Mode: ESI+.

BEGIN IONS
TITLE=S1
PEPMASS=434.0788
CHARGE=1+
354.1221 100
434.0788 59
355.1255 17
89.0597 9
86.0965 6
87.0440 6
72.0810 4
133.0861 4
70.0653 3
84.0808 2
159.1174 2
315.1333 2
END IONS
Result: Precursor loses SO3 to 354.1221. [M+Na]+ of C17H18FN3O6S; best candidate, uncertain: sulfociprofloxacin, O=C(O)c1cn(C2CC2)c2cc(N3CCN(S(=O)(=O)O)CC3)c(F)cc2c1=O. This ion alone may not settle the call. Retention time: 178 s.

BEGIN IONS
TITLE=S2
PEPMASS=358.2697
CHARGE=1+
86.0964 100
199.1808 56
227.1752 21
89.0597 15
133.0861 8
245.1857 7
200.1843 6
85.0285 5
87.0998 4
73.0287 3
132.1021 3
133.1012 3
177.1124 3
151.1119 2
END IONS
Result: Peaks explained: 245.1857 C12H25N2O3+, 227.1752 C12H23N2O2+, 199.1808 C11H23N2O+, 86.0964 C5H12N+. Likely formula C18H35N3O4 ([M+H]+, ion C18H36N3O4+). Retention time: 179 s.
Structure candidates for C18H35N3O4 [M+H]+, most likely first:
- 0.15 Leu-leu-leu, CC(C)CC(N)C(=O)NC(CC(C)C)C(=O)NC(CC(C)C)C(=O)O
- 0.04 Ile-Ile-Ile, CCC(C)C(N)C(=O)NC(C(=O)NC(C(=O)O)C(C)CC)C(C)CC
- 0.81 something else

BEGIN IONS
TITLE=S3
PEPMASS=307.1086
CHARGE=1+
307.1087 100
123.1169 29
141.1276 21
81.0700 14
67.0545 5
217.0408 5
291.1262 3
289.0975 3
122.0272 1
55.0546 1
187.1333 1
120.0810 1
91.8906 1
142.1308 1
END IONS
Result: Precursor loses H2O to 289.0975. Low-mass fragments fit 141.1276 C9H17O+, 123.1169 C9H15+, 81.0700 C6H9+, 67.0545 C5H7+. Ranked ion formulas (unconfirmed): C16H20O4P+ 0.10. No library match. Retention time: 184 s.

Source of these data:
Organism or sample type: Homo sapiens
MS platform: Q Exactive
Study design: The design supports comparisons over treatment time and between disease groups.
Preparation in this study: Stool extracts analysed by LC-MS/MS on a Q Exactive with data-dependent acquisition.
Sample: material: feces; time: week 0; clinical group: Crohn's disease
Title: Untargeted Metabolomics Samples UCSD
Repository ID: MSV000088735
